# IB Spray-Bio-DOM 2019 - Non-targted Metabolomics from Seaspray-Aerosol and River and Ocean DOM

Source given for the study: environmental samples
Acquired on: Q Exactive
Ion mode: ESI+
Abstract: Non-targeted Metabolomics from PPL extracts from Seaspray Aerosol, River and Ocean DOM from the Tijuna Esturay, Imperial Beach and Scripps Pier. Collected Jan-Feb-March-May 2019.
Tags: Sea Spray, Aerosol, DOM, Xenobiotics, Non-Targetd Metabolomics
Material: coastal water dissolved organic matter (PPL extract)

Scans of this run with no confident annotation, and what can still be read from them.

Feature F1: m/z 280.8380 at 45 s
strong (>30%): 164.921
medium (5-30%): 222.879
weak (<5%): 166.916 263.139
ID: Likely inorganic or metal-containing ion. (p = 0.80)

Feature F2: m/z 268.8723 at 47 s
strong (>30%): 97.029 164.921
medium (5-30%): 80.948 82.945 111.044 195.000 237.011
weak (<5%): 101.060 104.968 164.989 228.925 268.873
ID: Likely inorganic or metal-containing ion. (p = 0.80)

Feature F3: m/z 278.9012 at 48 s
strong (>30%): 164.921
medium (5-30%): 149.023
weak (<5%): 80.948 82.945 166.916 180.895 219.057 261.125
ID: Likely inorganic or metal-containing ion. (p = 0.80)

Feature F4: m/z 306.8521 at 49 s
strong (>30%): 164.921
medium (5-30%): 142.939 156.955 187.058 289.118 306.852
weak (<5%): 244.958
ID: Likely inorganic or metal-containing ion. (p = 0.80)

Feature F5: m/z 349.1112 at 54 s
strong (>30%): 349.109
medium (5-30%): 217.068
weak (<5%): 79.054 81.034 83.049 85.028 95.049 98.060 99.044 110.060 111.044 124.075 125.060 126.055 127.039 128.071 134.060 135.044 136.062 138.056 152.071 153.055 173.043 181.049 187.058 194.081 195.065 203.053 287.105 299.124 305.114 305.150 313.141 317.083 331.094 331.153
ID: Losses from the precursor: C5H8O4 to 217.068, C6H10O4 to 203.053, C6H10O5 to 187.058. Small ions: 153.055 C8H9O3+, 152.071 C8H10NO2+, 138.056 C7H8NO2+, 136.062 C5H6N5+, 128.071 C6H10NO2+, 127.039 C6H7O3+, 126.055 C6H8NO2+, 125.060 C7H9O2+, 124.075 C7H10NO+, 111.044 C6H7O2+, 110.060 C6H8NO+, 99.044 C5H7O2+, 98.060 C5H8NO+, 95.049 C6H7O+, 85.028 C4H5O2+, 83.049 C5H7O+, 81.034 C5H5O+, 79.054 C6H7+.

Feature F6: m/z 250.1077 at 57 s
strong (>30%): 250.108 [C13H16NO4+ (precursor)]
medium (5-30%): 138.055 [C7H8NO2+ (C6H8O2 lost)]
weak (<5%): 83.049 [C5H7O+ (C8H9NO3 lost)] 84.044 [C4H6NO+ (C9H10O3 lost)] 85.029 [C4H5O2+ (C9H11NO2 lost)] 96.045 [C5H6NO+ (C8H10O3 lost)] 97.028 [C5H5O2+ (C8H11NO2 lost)] 98.060 [C5H8NO+ (C8H8O3 lost)] 104.071 [C4H10NO2+ (C9H6O2 lost)] 111.044 [C6H7O2+ (C7H9NO2 lost)] 112.076 [C6H10NO+ (C7H6O3 lost)] 114.055 [C5H8NO2+ (C8H8O2 lost)] 124.076 [C7H10NO+ (C6H6O3 lost)] 126.055 [C6H8NO2+ (C7H8O2 lost)] 140.071 [C7H10NO2+ (C6H6O2 lost)] 144.066 [C6H10NO3+ (C7H6O lost)] 146.097 [C10H12N+ (C3H4O4 lost)] 148.062 156.065 [C7H10NO3+ (C6H6O lost)] 158.081 [C7H12NO3+ (C6H4O lost)] 158.096 [C11H12N+ (C2H4O4 lost)] 160.111 [C11H14N+ (C2H2O4 lost)] 164.071 [C9H10NO2+ (C4H6O2 lost)] 168.066 [C8H10NO3+ (C5H6O lost)] 182.081 [C9H12NO3+ (C4H4O lost)] 186.076 [C8H12NO4+ (C5H4 lost)] 188.106 [C12H14NO+ (CH2O3 lost)] 189.981 190.085 200.092 [C9H14NO4+ (C4H2 lost)] 204.102 [C12H14NO2+ (CH2O2 lost)] 206.116 218.102 232.080 232.101 232.133
ID: C13H16NO4+; most likely C13H15NO4 as [M+H]+. No structure assigned. (p = 0.76)

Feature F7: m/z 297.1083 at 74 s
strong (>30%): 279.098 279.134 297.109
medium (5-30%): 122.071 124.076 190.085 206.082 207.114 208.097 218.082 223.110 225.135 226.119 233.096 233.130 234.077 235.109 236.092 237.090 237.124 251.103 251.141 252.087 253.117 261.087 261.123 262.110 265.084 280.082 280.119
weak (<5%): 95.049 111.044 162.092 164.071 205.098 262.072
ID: Tentative composition C13H17N2O6+. The call may need more than this one scan.

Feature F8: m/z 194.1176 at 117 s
strong (>30%): 194.118 [C11H16NO2+ (precursor)]
medium (5-30%): 135.044 [C8H7O2+ (C3H9N lost)] 147.117 148.112 [C10H14N+ (CH2O2 lost)] 166.086 [C9H12NO2+ (C2H4 lost)] 176.071 176.107 [C11H14NO+ (H2O lost)]
weak (<5%): 91.054 [C7H7+ (C4H9NO2 lost)] 95.049 105.070 [C8H9+ (C3H7NO2 lost)] 106.065 107.049 [C7H7O+ (C4H9NO lost)] 120.081 [C8H10N+ (C3H6O2 lost)] 121.089 [C8H11N+•] 122.096 124.076 [C7H10NO+ (C4H6O lost)] 134.060 [C8H8NO+ (C3H8O lost)] 134.096 [C9H12N+ (C2H4O2 lost)] 135.080 [C9H11O+ (C2H5NO lost)] 138.055 [C7H8NO2+ (C4H8 lost)] 148.039 148.075 [C9H10NO+ (C2H6O lost)] 150.091 [C9H12NO+ (C2H4O lost)] 152.071 [C8H10NO2+ (C3H6 lost)] 162.055 162.091 [C10H12NO+ (CH4O lost)] 166.049 176.034 176.141 177.102
ID: C11H16NO2+; most likely C11H15NO2 as [M+H]+. No structure assigned. (p = 0.82).
Chance of each structure for C11H15NO2 [M+H]+: 2-phenyl-2-(propylamino)acetic acid, CCCNC(C(=O)O)c1ccccc1, p=13%; 2-phenyl-2-(trimethylazaniumyl)acetate, C[N+](C)(C)C(C(=O)[O-])c1ccccc1, p=7%; none of these, p=80%

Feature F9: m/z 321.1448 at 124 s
strong (>30%): 277.118 [C14H17N2O4+ (C2H4O lost)] 305.113 [C15H17N2O5+ (CH4 lost)] 305.150
medium (5-30%): 83.049 [C5H7O+] 85.029 [C4H5O2+] 95.049 [C6H7O+] 110.060 [C6H8NO+] 124.076 [C7H10NO+ (C9H11NO4 lost)] 135.080 [C9H11O+ (C7H10N2O4 lost)] 136.076 [C8H10NO+ (C8H11NO4 lost)] 138.055 [C7H8NO2+ (C9H13NO3 lost)] 164.071 [C9H10NO2+ (C7H11NO3 lost)] 173.096 [C12H13O+ (C4H8N2O4 lost)] 175.075 [C11H11O2+ (C5H10N2O3 lost)] 188.108 [C12H14NO+ (C4H7NO4 lost)] 190.086 [C11H12NO2+ (C5H9NO3 lost)] 216.102 [C13H14NO2+ (C3H7NO3 lost)] 232.097 [C13H14NO3+ (C3H7NO2 lost)] 233.130 234.113 [C13H16NO3+ (C3H5NO2 lost)] 235.108 [C12H15N2O3+ (C4H6O2 lost)] 243.112 [C14H15N2O2+ (C2H6O3 lost)] 259.105 260.092 [C14H14NO4+ (C2H7NO lost)] 261.124 [C14H17N2O3+ (C2H4O2 lost)] 263.103 [C13H15N2O4+ (C3H6O lost)] 277.156 278.101 279.134 [C14H19N2O4+ (C2H2O lost)] 287.102 [C15H15N2O4+ (CH6O lost)] 287.137 288.086 291.097 [C14H15N2O5+ (C2H6 lost)] 295.130 305.076 306.098
ID: Tentative composition C16H21N2O5+. A better scan would help confirm this. (p = 0.65)

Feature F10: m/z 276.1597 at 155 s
strong (>30%): 276.160 [C16H22NO3+ (precursor)]
weak (<5%): 85.028 [C4H5O2+ (C12H17NO lost)] 85.065 [C5H9O+ (C11H13NO2 lost)] 95.049 [C6H7O+ (C10H15NO2 lost)] 99.044 [C5H7O2+ (C11H15NO lost)] 109.065 [C7H9O+ (C9H13NO2 lost)] 111.044 [C6H7O2+ (C10H15NO lost)] 113.060 [C6H9O2+ (C10H13NO lost)] 129.055 [C6H9O3+ (C10H13N lost)] 131.071 [C6H11O3+ (C10H11N lost)] 150.092 [C9H12NO+ (C7H10O2 lost)] 158.060 [C10H8NO+ (C6H14O2 lost)] 167.070 [C9H11O3+ (C7H11N lost)] 181.086 [C10H13O3+ (C6H9N lost)] 195.065 195.102 [C11H15O3+ (C5H7N lost)] 202.087 [C12H12NO2+ (C4H10O lost)] 202.122 [C13H16NO+ (C3H6O2 lost)] 203.082 213.076 214.159 [C15H20N+ (CH2O3 lost)] 216.103 216.140 217.098 223.096 230.118 [C14H16NO2+ (C2H6O lost)] 230.157 231.113 232.132 241.071 241.108 258.040 258.115 258.150 [C16H20NO2+ (H2O lost)] 259.079 259.113
ID: The ion is C16H22NO3+. A better scan would help confirm this. (p = 0.97)

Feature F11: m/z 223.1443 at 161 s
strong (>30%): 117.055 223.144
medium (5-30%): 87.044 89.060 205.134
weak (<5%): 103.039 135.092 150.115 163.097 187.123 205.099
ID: Tentative composition C12H19N2O2+. Much of the strong signal is not assigned to this ion.

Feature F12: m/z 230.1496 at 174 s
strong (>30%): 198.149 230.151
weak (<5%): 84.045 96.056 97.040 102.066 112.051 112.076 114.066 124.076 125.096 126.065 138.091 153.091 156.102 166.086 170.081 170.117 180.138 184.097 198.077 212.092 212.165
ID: Small ions: 170.117 C9H16NO2+, 114.066 C4H8N3O+.

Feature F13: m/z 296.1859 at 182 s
strong (>30%): 296.186 [C16H26NO4+ (precursor)]
medium (5-30%): 149.096 [C10H13O+ (C6H13NO3 lost)] 165.091 [C10H13O2+ (C6H13NO2 lost)] 250.144 [C14H20NO3+ (C2H6O lost)] 278.103 278.140 278.176 [C16H24NO3+ (H2O lost)]
weak (<5%): 105.070 [C8H9+ (C8H17NO4 lost)] 120.081 [C8H10N+ (C8H16O4 lost)] 132.081 [C9H10N+ (C7H16O4 lost)] 133.065 [C9H9O+ (C7H17NO3 lost)] 150.078 151.082 160.075 [C10H10NO+ (C6H16O3 lost)] 178.086 [C10H12NO2+ (C6H14O2 lost)] 190.085 190.122 [C12H16NO+ (C4H10O3 lost)] 191.107 [C12H15O2+ (C4H11NO2 lost)] 192.102 [C11H14NO2+ (C5H12O2 lost)] 204.101 206.081 208.133 [C12H18NO2+ (C4H8O2 lost)] 222.113 [C12H16NO3+ (C4H10O lost)] 232.097 232.133 [C14H18NO2+ (C2H8O2 lost)] 234.112 [C13H16NO3+ (C3H10O lost)] 236.164 [C14H22NO2+ (C2H4O2 lost)] 238.107 [C12H16NO4+ (C4H10 lost)] 250.108 251.143 254.138 [C13H20NO4+ (C3H6 lost)] 260.090 260.130 263.952 278.067 279.135
ID: Tentative composition C16H26NO4+. (p = 0.88)

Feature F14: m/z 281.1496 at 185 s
strong (>30%): 281.151 [C14H21N2O4+ (precursor)]
medium (5-30%): 147.092 [C9H11N2+ (C5H10O4 lost)] 150.078 165.103 [C9H13N2O+ (C5H8O3 lost)] 219.114 249.094 249.123 [C13H17N2O3+ (CH4O lost)] 263.104 263.139 [C14H19N2O3+ (H2O lost)] 264.124 [C14H18NO4+ (NH3 lost)]
weak (<5%): 105.070 [C8H9+ (C6H12N2O4 lost)] 119.086 [C9H11+ (C5H10N2O4 lost)] 124.076 [C7H10NO+ (C7H11NO3 lost)] 145.101 [C11H13+ (C3H8N2O4 lost)] 147.080 [C10H11O+ (C4H10N2O3 lost)] 161.096 [C11H13O+ (C3H8N2O3 lost)] 163.087 [C9H11N2O+ (C5H10O3 lost)] 173.096 [C12H13O+ (C2H8N2O3 lost)] 175.075 [C11H11O2+ (C3H10N2O2 lost)] 175.110 178.086 [C10H12NO2+ (C4H9NO2 lost)] 181.098 [C9H13N2O2+ (C5H8O2 lost)] 189.091 [C12H13O2+ (C2H8N2O2 lost)] 189.103 [C11H13N2O+ (C3H8O3 lost)] 190.086 [C11H12NO2+ (C3H9NO2 lost)] 217.087 [C13H13O3+ (CH8N2O lost)] 231.113 [C13H15N2O2+ (CH6O2 lost)] 235.096 [C13H15O4+ (CH6N2 lost)] 235.110 235.147 236.127 245.092 245.127 246.113 [C14H16NO3+ (H2O + NH3 lost)] 262.920 264.087
ID: Tentative composition C14H21N2O4+. (p = 0.89)

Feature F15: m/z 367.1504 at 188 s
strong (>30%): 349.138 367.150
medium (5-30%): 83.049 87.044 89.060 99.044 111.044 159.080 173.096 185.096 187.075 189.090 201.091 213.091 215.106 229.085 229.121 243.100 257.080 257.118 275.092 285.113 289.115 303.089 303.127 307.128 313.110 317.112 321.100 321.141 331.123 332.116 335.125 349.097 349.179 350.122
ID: Tentative composition C17H23N2O7+. Another ion of the same compound would help confirm this.

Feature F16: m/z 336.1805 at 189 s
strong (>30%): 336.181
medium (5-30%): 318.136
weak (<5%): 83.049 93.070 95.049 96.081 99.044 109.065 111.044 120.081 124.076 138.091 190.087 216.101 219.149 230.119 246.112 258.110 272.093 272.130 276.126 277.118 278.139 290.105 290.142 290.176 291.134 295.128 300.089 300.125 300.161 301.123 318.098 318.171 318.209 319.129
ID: Tentative composition C18H26NO5+. The call may need more than this one scan.
